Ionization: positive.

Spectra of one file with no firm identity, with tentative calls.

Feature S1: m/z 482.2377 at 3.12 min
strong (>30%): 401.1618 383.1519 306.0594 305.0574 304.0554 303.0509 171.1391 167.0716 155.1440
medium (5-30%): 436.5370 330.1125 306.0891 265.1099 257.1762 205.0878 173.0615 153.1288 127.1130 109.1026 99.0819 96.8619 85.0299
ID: By mass alone: 171.1391 C10H19O2+, 155.1440 C10H19O+, 153.1288 C10H17O+, 127.1130 C8H15O+, 109.1026 C8H13+, 99.0819 C6H11O+. No formula scored well. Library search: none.

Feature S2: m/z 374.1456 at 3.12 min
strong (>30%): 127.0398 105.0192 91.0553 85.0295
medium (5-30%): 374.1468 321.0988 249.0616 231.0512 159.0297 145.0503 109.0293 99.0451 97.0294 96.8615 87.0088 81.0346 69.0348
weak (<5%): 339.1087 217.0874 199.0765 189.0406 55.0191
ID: [M+NH4]+ of C16H20O9; a weak lead is O=C(O)CC(=O)OCC1OC(OCc2ccccc2)C(O)C(O)C1O or something close to it. Class: Organooxygen compounds.
Peak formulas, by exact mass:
374.1468 C16H24NO9+ (precursor)
321.0988 C16H17O7+ (loss of 2 H2O + NH3)
249.0616 C9H13O8+
231.0512 C9H11O7+
217.0874 C13H13O3+
159.0297 C6H7O5+
145.0503 C6H9O4+
127.0398 C6H7O3+
109.0293 C6H5O2+
105.0192 C3H5O4+
99.0451 C5H7O2+
97.0294 C5H5O2+
91.0553 C7H7+
87.0088 C3H3O3+
85.0295 C4H5O2+
81.0346 C5H5O+
69.0348 C4H5O+
Structure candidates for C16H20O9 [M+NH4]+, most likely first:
O=C(O)CC(=O)OCC1OC(OCc2ccccc2)C(O)C(O)C1O (0.56)
something else (0.44)

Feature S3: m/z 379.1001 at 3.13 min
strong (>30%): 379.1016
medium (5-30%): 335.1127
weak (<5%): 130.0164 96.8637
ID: [M+Na]+ of C16H20O9; a weak lead is O=C(O)CC(=O)OCC1OC(OCc2ccccc2)C(O)C(O)C1O or something close to it. Another ion of the same compound would help confirm this.
Peak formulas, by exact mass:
379.1016 C16H20NaO9+ (precursor)
335.1127 C15H20NaO7+ (loss of CO2)

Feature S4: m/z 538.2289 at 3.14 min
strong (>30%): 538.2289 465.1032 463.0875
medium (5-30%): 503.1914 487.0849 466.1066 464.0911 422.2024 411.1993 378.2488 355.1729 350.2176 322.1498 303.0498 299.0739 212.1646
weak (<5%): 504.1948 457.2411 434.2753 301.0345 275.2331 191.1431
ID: Ion formula C26H36NO11+; adduct and structure open. A better scan would help confirm this. Some main peaks are unassigned, so the spectrum may be mixed.

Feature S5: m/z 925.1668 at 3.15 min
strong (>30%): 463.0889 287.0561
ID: Ion formula probably C42H37O24+.
Peak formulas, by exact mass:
463.0889 C21H19O12+
287.0561 C15H11O6+

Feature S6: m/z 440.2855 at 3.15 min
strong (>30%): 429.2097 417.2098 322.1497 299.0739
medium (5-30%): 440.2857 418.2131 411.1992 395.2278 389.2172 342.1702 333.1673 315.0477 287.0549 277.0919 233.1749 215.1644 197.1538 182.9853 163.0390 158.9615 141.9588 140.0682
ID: No formula scored well. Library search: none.

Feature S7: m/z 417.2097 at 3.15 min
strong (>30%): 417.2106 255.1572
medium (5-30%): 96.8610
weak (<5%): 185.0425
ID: Ion formula probably C18H34NaO9+.
Peak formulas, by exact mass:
417.2106 C18H34NaO9+ (precursor)
255.1572 C12H24NaO4+
185.0425 C6H10NaO5+

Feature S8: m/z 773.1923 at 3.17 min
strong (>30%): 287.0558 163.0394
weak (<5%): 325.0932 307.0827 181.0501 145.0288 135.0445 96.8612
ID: [M+H]+ of C36H36O19; a weak lead is O=C(C=Cc1ccc(O)c(O)c1)OCC1OC(Oc2c(-c3ccc(O)cc3)oc3cc(OC4OC(CO)C(O)C(O)C4O)cc(O)c3c2=O)C(O)C(O)C1O or something close to it.
Peak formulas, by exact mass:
325.0932 C15H17O8+
287.0558 C15H11O6+
163.0394 C9H7O3+
145.0288 C9H5O2+
Structure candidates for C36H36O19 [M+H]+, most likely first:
O=C(C=Cc1ccc(O)c(O)c1)OCC1OC(Oc2c(-c3ccc(O)cc3)oc3cc(OC4OC(CO)C(O)C(O)C4O)cc(O)c3c2=O)C(O)C(O)C1O (0.09)
O=C(C=Cc1ccc(O)c(O)c1)OCC1OC(Oc2cc(O)c3c(=O)c(OC4OC(CO)C(O)C(O)C4O)c(-c4ccc(O)cc4)oc3c2)C(O)C(O)C1O (in silico) (0.03)
something else (0.88)

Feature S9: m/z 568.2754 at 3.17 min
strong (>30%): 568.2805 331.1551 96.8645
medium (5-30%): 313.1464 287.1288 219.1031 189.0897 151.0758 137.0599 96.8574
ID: C28H42NO11+; most likely C28H38O11 as [M+NH4]+. No structure assigned.
Peak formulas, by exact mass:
568.2805 C28H42NO11+ (precursor)
331.1551 C19H23O5+
313.1464 C19H21O4+
287.1288 C17H19O4+
219.1031 C13H15O3+
151.0758 C9H11O2+
137.0599 C8H9O2+

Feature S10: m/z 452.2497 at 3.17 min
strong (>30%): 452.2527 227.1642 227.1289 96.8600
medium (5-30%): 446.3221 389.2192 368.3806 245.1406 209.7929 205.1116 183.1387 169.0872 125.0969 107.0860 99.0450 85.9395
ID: By mass alone: 125.0969 C8H13O+, 107.0860 C8H11+, 99.0450 C5H7O2+. No formula scored well. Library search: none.

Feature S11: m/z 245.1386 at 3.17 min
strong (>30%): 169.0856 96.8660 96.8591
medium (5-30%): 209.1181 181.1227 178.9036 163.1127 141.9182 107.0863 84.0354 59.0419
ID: Ion formula probably C12H21O5+. The call may need more than this one scan. Some main peaks are unassigned, so the spectrum may be mixed.

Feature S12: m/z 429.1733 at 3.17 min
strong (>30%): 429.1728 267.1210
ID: Ion formula probably C18H30NaO10+.
Peak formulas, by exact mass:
429.1728 C18H30NaO10+ (precursor)
267.1210 C12H20NaO5+

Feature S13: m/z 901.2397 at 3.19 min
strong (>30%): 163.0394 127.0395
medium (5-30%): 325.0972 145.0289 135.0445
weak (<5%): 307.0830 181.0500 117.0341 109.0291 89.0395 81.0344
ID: Ion formula probably C42H45O22+.
Peak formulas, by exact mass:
307.0830 C15H15O7+
163.0394 C9H7O3+
145.0289 C9H5O2+
135.0445 C8H7O2+
127.0395 C6H7O3+

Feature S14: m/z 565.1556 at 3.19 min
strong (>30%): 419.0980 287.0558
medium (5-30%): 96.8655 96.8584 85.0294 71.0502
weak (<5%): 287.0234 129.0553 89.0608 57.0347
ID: [M+H]+ of C26H28O14; a weak lead is CC1OC(Oc2c(-c3ccc(O)cc3)oc3cc(OC4OCC(O)C(O)C4O)cc(O)c3c2=O)C(O)C(O)C1O or something close to it. Class: Flavonoids.
Peak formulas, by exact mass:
419.0980 C20H19O10+
287.0558 C15H11O6+
85.0294 C4H5O2+
71.0502 C4H7O+
Structure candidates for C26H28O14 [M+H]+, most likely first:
CC1OC(Oc2c(-c3ccc(O)cc3)oc3cc(OC4OC(CO)C(O)C4O)cc(O)c3c2=O)C(O)C(O)C1O (0.06)
CC1OC(Oc2c(-c3ccc(O)cc3)oc3cc(OC4OCC(O)C(O)C4O)cc(O)c3c2=O)C(O)C(O)C1O (0.05)
Kaempferol 3-rhamnoside 4'-xyloside, CC1OC(Oc2c(-c3ccc(OC4OCC(O)C(O)C4O)cc3)oc3cc(O)cc(O)c3c2=O)C(O)C(O)C1O (0.03)
something else (0.86)

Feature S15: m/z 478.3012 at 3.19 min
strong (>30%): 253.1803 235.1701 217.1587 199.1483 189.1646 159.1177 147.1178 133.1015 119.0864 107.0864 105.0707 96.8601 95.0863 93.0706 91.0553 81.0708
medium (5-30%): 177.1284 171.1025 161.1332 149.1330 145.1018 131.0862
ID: Ranked ion formulas (unconfirmed): C23H44NO9+, score 0.69. Assuming C23H44NO9+: fragment formulas: 253.1803 C15H25O3+, 235.1701 C15H23O2+, 217.1587 C15H21O+, 199.1483 C15H19+, 189.1646 C14H21+, 177.1284 C12H17O+, 171.1025 C9H15O3+, 161.1332 C12H17+, 159.1177 C12H15+, 149.1330 C11H17+, 147.1178 C11H15+, 145.1018 C11H13+, 133.1015 C10H13+, 131.0862 C10H11+, 119.0864 C9H11+, 107.0864 C8H11+, 105.0707 C8H9+, 95.0863 C7H11+, 93.0706 C7H9+, 91.0553 C7H7+, 81.0708 C6H9+. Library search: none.

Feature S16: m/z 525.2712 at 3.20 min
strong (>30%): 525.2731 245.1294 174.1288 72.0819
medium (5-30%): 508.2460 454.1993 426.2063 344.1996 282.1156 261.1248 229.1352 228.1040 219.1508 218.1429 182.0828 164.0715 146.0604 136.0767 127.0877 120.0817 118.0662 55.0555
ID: Ion formula probably C28H37N4O6+.
Peak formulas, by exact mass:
525.2731 C28H37N4O6+ (precursor)
508.2460 C28H34N3O6+ (loss of NH3)
454.1993 C24H28N3O6+ (loss of C4H9N)
344.1996 C19H26N3O3+
261.1248 C14H17N2O3+
245.1294 C14H17N2O2+
229.1352 C14H17N2O+
228.1040 C14H14NO2+
219.1508 C13H19N2O+
218.1429 C13H18N2O+•
182.0828 C9H12NO3+
174.1288 C12H16N+
164.0715 C9H10NO2+
146.0604 C9H8NO+
136.0767 C8H10NO+
127.0877 C6H11N2O+
120.0817 C8H10N+
118.0662 C8H8N+
72.0819 C4H10N+
55.0555 C4H7+

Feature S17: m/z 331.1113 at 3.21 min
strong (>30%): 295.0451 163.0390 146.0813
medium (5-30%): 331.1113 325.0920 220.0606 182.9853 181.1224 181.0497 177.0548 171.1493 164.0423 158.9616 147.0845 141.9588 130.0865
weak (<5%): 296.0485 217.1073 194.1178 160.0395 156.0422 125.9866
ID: Ion formula probably C17H19N2O3S+.
Peak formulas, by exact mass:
331.1113 C17H19N2O3S+ (precursor)
194.1178 C11H16NO2+
177.0548 C10H9O3+
163.0390 C9H7O3+
146.0813 C6H12NO3+
130.0865 C6H12NO2+

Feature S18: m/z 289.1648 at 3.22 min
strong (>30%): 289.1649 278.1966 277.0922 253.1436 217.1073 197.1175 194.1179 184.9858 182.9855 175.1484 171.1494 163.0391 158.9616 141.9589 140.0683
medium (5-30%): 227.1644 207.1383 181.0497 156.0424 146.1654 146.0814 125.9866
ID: By mass alone: 146.1654 C7H20N3+. No formula scored well. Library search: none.

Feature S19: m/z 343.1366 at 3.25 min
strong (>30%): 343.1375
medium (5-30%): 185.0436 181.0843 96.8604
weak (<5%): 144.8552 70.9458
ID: Ion formula probably C14H24NaO8+.

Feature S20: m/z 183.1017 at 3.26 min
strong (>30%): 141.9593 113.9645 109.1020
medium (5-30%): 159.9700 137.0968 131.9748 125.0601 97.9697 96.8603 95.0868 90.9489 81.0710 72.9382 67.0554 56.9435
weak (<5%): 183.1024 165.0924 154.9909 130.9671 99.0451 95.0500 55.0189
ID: Likely inorganic or metal-containing ion.

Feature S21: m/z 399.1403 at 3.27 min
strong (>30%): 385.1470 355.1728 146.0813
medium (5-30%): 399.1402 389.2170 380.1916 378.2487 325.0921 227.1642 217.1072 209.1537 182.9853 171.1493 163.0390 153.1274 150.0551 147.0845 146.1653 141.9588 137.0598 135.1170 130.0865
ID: [M+NH4]+ of C17H19NO9; a weak lead is N#CC(OC1OC(COC(=O)CC(=O)O)C(O)C(O)C1O)c1ccccc1 or something close to it. A better scan would help confirm this.
Peak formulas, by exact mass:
399.1402 C17H23N2O9+ (precursor)
325.0921 C15H17O8+ (loss of C2H6N2O)
217.1072 C10H17O5+
209.1537 C13H21O2+
171.1493 C9H19N2O+
163.0390 C9H7O3+
153.1274 C10H17O+
150.0551 C8H8NO2+
146.0813 C6H12NO3+
137.0598 C8H9O2+
135.1170 C10H15+
130.0865 C6H12NO2+
Structure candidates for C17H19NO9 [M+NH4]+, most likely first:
N#CC(OC1OC(COC(=O)CC(=O)O)C(O)C(O)C1O)c1ccccc1 (0.64)
something else (0.36)

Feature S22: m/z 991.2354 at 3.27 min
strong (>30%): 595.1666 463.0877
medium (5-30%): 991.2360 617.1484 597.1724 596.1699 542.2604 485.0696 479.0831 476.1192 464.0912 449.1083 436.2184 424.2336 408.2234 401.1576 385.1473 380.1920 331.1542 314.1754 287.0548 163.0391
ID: Ion formula probably C44H47O26+.
Peak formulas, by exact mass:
991.2360 C44H47O26+ (precursor)
595.1666 C27H31O15+
479.0831 C21H19O13+
463.0877 C21H19O12+
449.1083 C21H21O11+
401.1576 C29H21O2+
385.1473 C25H21O4+
331.1542 C19H23O5+
163.0391 C9H7O3+
